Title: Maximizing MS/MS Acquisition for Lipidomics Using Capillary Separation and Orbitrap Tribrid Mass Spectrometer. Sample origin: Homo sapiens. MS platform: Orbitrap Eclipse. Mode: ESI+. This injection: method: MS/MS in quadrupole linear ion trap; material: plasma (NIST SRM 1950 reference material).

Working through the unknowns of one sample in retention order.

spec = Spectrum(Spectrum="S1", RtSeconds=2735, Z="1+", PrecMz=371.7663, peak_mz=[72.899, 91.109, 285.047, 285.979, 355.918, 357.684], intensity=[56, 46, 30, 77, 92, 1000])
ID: Likely inorganic or metal-containing ion.

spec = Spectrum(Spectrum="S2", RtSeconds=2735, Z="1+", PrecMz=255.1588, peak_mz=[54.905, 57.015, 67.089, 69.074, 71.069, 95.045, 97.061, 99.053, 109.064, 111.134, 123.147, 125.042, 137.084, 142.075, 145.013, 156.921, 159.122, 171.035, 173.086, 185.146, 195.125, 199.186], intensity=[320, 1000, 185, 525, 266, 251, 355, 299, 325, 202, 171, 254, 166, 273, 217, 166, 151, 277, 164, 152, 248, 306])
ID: Formula: undetermined. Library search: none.

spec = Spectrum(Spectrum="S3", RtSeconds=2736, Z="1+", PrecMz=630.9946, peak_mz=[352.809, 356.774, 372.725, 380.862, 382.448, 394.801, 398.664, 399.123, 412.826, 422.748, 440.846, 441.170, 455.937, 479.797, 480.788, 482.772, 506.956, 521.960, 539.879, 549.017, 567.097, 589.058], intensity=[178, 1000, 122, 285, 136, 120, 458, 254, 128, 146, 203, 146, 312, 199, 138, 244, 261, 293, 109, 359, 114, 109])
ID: Likely inorganic or metal-containing ion.
